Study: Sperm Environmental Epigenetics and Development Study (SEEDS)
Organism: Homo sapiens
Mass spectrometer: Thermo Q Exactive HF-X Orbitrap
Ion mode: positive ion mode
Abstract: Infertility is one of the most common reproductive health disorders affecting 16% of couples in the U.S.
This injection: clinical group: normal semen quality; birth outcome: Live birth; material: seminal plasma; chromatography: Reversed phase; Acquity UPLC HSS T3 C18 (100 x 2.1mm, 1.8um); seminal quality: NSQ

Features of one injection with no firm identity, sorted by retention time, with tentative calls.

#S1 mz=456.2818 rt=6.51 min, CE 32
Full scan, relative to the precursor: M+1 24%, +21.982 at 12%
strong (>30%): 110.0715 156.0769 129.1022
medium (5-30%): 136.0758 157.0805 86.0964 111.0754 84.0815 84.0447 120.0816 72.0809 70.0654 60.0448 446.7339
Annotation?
Tentative composition C21H38N5O6+. This spectrum alone may not be enough to confirm it.
Fragment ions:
  60.0448 C2H6NO+
  70.0654 C4H8N+
  72.0809 C4H10N+
  84.0447 C4H6NO+
  84.0815 C5H10N+
  86.0964 C5H12N+
  110.0715 C5H8N3+
  120.0816 C8H10N+
  129.1022 C6H13N2O+
  136.0758 C8H10NO+
  156.0769 C6H10N3O2+

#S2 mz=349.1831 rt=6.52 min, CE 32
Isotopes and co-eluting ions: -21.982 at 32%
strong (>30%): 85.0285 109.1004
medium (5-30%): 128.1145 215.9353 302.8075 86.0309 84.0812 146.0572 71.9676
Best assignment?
Fragments with one fitting formula: 85.0285 C4H5O2+, 84.0812 C5H10N+. No formula scored well. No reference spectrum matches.

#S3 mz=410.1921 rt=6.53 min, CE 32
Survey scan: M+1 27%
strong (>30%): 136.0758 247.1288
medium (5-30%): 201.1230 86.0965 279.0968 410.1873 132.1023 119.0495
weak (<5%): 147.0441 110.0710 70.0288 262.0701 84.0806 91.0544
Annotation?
Tentatively Tyr-Ile-Asp, CCC(C)C(NC(=O)C(N)Cc1ccc(O)cc1)C(=O)NC(CC(=O)O)C(=O)O or a related isomer (C19H27N3O7, [M+H]+).
Fragment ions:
  70.0288 C3H4NO+
  86.0965 C5H12N+
  110.0710 C5H8N3+
  119.0495 C8H7O+
  132.1023 C6H14NO2+
  136.0758 C8H10NO+
  147.0441 C9H7O2+
  201.1230 C9H17N2O3+
  247.1288 C10H19N2O5+
  279.0968 C13H15N2O5+

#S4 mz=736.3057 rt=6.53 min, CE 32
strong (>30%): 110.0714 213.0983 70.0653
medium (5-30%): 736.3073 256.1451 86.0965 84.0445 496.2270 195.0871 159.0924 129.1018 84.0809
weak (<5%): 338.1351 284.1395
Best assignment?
Fragments with one fitting formula: 159.0924 C10H11N2+, 110.0714 C5H8N3+, 86.0965 C5H12N+, 84.0809 C5H10N+, 84.0445 C4H6NO+, 70.0653 C4H8N+. No formula scored well. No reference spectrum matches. The spectrum may be mixed.

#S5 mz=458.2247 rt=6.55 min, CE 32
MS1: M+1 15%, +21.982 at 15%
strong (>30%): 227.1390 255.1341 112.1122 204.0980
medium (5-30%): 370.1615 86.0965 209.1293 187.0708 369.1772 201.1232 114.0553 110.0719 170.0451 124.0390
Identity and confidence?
Ion C19H32N5O8+, likely [M+H]+ of C19H31N5O8; structure open.
Fragment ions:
  86.0965 C5H12N+
  110.0719 C5H8N3+
  112.1122 C7H14N+
  114.0553 C5H8NO2+
  124.0390 C6H6NO2+
  170.0451 C7H8NO4+
  187.0708 C7H11N2O4+
  201.1232 C9H17N2O3+
  204.0980 C7H14N3O4+
  209.1293 C11H17N2O2+
  227.1390 C11H19N2O3+
  255.1341 C12H19N2O4+
  369.1772 C16H25N4O6+ (C3H7NO2 lost)
  370.1615 C16H24N3O7+ (C3H8N2O lost)

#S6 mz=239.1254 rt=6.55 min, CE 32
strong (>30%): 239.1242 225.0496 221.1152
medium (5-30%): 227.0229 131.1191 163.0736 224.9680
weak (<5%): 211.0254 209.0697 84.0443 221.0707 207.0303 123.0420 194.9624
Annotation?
Reads as siloxane background ion. This scan alone may not settle the call. The spectrum may be mixed.

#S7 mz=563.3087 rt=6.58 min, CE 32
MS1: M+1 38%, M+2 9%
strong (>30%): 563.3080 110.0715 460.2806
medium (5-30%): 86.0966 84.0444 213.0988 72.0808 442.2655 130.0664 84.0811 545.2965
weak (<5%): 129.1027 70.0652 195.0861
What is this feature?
Fragments with one fitting formula: 129.1027 C6H13N2O+, 110.0715 C5H8N3+, 86.0966 C5H12N+, 84.0811 C5H10N+, 84.0444 C4H6NO+, 72.0808 C4H10N+, 70.0652 C4H8N+. No formula scored well. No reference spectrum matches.

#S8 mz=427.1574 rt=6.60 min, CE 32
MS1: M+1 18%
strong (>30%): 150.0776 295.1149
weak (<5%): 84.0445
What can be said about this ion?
[M+H]+ of C16H22N6O8; best candidate, uncertain: CC(O)C(NC(=O)N(C)c1ncnc2c1ncn2C1OC(CO)C(O)C1O)C(=O)O.
Fragment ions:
  150.0776 C6H8N5+
  295.1149 C11H15N6O4+
Chance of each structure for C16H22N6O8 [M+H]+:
  CC(O)C(NC(=O)N(C)c1ncnc2c1ncn2C1OC(CO)C(O)C1O)C(=O)O (68%)
  CN(C(=O)NC1OCC(O)C1O)c1ncnc2c1ncn2C1OC(CO)C(O)C1O (4%)
  CC(O)C(NC(=O)N(C)c1ncnc2c1ncn2C1(CO)OCC(O)C1O)C(=O)O (3%)
  something else (25%)

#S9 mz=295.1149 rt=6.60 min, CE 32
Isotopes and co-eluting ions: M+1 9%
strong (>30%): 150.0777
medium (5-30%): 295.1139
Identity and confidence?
Fragments with one fitting formula: 150.0777 C6H8N5+. Tentative formulas, best first: C11H15N6O4+ 0.80. Top candidate: [M+H]+ of C11H14N6O4. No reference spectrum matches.

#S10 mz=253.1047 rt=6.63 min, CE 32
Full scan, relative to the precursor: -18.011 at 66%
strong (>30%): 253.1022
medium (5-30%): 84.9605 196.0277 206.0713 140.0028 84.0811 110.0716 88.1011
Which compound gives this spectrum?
Reads as inorganic or metal-containing ion. This scan alone may not settle the call.

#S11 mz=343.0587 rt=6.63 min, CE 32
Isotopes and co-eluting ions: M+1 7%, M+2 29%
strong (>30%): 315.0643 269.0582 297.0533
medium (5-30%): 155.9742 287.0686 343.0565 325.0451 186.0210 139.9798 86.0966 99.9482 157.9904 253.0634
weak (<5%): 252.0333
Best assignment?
Mass differences fit CO to 315.0643, CH2O2 to 297.0533, C2H2O3 to 269.0582. Fragments with one fitting formula: 86.0966 C5H12N+. No formula scored well. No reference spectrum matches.

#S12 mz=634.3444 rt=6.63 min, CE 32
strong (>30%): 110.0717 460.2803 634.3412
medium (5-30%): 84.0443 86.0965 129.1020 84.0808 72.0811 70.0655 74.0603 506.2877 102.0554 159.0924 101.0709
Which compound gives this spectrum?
Fragments with one fitting formula: 159.0924 C10H11N2+, 129.1020 C6H13N2O+, 110.0717 C5H8N3+, 102.0554 C4H8NO2+, 101.0709 C4H9N2O+, 86.0965 C5H12N+, 84.0808 C5H10N+, 84.0443 C4H6NO+, 74.0603 C3H8NO+, 72.0811 C4H10N+, 70.0655 C4H8N+. Tentative formulas, best first: C31H48N5O9+ 0.30. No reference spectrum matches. The spectrum may be mixed.

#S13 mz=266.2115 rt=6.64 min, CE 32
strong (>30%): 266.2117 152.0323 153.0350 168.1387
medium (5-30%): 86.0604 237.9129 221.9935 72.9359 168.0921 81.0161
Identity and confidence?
Tentative composition C16H28NO2+. This scan alone may not settle the call. The spectrum may be mixed.

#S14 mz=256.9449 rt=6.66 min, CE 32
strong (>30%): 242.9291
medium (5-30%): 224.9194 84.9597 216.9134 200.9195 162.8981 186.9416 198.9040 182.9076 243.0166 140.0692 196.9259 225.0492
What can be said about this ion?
Reads as inorganic or metal-containing ion. The spectrum may be mixed.

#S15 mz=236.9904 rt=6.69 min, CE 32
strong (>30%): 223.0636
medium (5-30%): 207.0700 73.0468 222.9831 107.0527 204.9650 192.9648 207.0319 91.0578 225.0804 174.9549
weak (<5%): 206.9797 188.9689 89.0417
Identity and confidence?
Reads as siloxane background ion. The spectrum may be mixed.
